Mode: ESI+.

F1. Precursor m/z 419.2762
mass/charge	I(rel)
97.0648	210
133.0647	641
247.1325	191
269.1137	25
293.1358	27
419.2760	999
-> Tentative composition C23H40NaO5+. Another ion of the same compound would help confirm this. RT = 338 s.
Peak assignments: 97.0648 C6H9O+ | 133.0647 C9H9O+ | 293.1358 C14H22NaO5+ | 419.2760 C23H40NaO5+ (precursor)

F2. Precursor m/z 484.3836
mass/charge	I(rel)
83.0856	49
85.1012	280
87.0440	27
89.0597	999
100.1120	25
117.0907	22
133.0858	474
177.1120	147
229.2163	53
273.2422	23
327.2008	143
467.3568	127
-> Tentatively CCCCCCCCCCOCCOCCOCCOCCOCCOCCOCCO or a related isomer (C24H50O8, [M+NH4]+). RT = 306 s.
Peak assignments: 83.0856 C6H11+ | 85.1012 C6H13+ | 89.0597 C4H9O2+ | 133.0858 C6H13O3+ | 177.1120 C8H17O4+ | 229.2163 C14H29O2+ | 327.2008 C14H31O8+ | 467.3568 C24H51O8+ loss of NH3
Candidates for C24H50O8 [M+NH4]+, with the chance of each: 0.65 CCCCCCCCCCOCCOCCOCCOCCOCCOCCOCCO | 0.35 not listed

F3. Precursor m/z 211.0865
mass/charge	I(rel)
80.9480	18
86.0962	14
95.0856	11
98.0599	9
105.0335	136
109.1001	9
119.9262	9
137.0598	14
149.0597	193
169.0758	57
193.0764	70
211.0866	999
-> Tentative composition C13H11N2O+. The call may need more than this one scan. RT = 220 s.
Peak assignments: 105.0335 C7H5O+ | 169.0758 C11H9N2+ loss of C2H2O | 193.0764 C13H9N2+ loss of H2O | 211.0866 C13H11N2O+ (precursor)
Candidates for C13H10N2O [M+H]+, with the chance of each: 0.30 1-acetyl beta carboline, CC(=O)c1nccc2c1[nH]c1ccccc12 | 0.03 1-(9H-pyrido[3,4-b]indol-3-yl)ethanone, CC(=O)c1cc2c(cn1)[nH]c1ccccc12 | 0.67 not listed

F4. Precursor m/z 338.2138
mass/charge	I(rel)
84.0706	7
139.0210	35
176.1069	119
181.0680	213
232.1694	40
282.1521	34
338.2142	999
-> Mass differences fit C4H8 to 282.1521. Tentative formulas, best first: C19H32NO2S+, score 0.87. The first would be C19H31NO2S as [M+H]+. Under C19H32NO2S+: fragment formulas: 282.1521 C15H24NO2S+, 232.1694 C15H22NO+, 181.0680 C10H13OS+, 176.1069 C11H14NO+, 139.0210 C7H7OS+. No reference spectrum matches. RT = 276 s

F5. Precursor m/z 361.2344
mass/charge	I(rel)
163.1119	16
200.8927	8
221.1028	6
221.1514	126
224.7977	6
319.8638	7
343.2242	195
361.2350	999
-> Tentative composition C20H34NaO4+. RT = 238 s.
Peak assignments: 163.1119 C11H15O+ | 221.1514 C12H22NaO2+ | 343.2242 C20H32NaO3+ loss of H2O | 361.2350 C20H34NaO4+ (precursor)

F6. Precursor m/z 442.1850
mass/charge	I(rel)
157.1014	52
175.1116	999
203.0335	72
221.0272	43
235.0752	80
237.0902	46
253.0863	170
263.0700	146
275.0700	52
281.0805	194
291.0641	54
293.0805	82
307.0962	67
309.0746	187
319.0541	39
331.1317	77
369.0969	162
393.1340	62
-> Tentatively Butyrolactone I, COC(=O)C1(Cc2ccc(O)c(CC=C(C)C)c2)OC(=O)C(O)=C1c1ccc(O)cc1 (C24H24O7, [M+NH4]+). RT = 250 s.
Peak assignments: 157.1014 C12H13+ | 175.1116 C12H15O+ | 203.0335 C11H7O4+ | 235.0752 C16H11O2+ | 237.0902 C16H13O2+ | 253.0863 C16H13O3+ | 263.0700 C17H11O3+ | 281.0805 C17H13O4+ | 293.0805 C18H13O4+ | 307.0962 C19H15O4+ | 309.0746 C18H13O5+ | 331.1317 C22H19O3+ | 369.0969 C20H17O7+ loss of C4H11N | 393.1340 C23H21O6+ loss of CH7NO
Candidates for C24H24O7 [M+NH4]+, with the chance of each: 0.57 Butyrolactone I, COC(=O)C1(Cc2ccc(O)c(CC=C(C)C)c2)OC(=O)C(O)=C1c1ccc(O)cc1 | 0.03 COC(=O)C1(Cc2ccc(CC=C(C)C)c(O)c2)OC(=O)C(O)=C1c1ccc(O)cc1 | 0.40 not listed

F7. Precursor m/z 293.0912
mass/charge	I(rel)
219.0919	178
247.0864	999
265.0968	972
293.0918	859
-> Ion C17H13N2O3+, likely [M+H]+ of C17H12N2O3; structure open. RT = 221 s.
Peak assignments: 219.0919 C15H11N2+ loss of C2H2O3 | 247.0864 C16H11N2O+ loss of CH2O2 | 265.0968 C16H13N2O2+ loss of CO | 293.0918 C17H13N2O3+ (precursor)
Candidates for C17H12N2O3 [M+H]+, with the chance of each: 0.14 O=C(O)Cc1c2ccccc2n2c1[nH]c(=O)c1ccccc12 | 0.86 not listed

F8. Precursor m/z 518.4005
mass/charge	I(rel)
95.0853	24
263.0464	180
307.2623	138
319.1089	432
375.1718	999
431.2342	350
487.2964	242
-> Tentative composition C26H57NNaO7+. Another ion of the same compound would help confirm this. Much of the strong signal is not assigned to this ion. RT = 385 s

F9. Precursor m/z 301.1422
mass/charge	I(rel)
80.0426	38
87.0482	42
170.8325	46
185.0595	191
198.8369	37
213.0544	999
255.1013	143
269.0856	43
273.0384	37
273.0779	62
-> Tentative composition C18H21O4+. RT = 206 s.
Peak assignments: 185.0595 C12H9O2+ | 213.0544 C13H9O3+ loss of C5H12O | 255.1013 C16H15O3+ loss of C2H6O
Candidates for C18H20O4 [M+H]+, with the chance of each: 0.14 2-ethoxy-4-(4-propoxyphenyl)benzoic acid, CCCOc1ccc(-c2ccc(C(=O)O)c(OCC)c2)cc1 | 0.04 dihydromollugin methyl ether, COC(=O)c1c2c(c3ccccc3c1OC)OC(C)(C)CC2 | 0.82 not listed

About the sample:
Sample origin: Homo sapiens
Acquired on: Q Exactive
Preparation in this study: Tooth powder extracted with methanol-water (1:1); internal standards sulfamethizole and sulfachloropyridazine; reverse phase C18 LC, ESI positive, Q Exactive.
Clinical group: no disease reported
Material: tooth powder
Method: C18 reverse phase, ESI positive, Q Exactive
Extract: methanol-water (1:1)
Data set: phase2 1000 teeth
Repository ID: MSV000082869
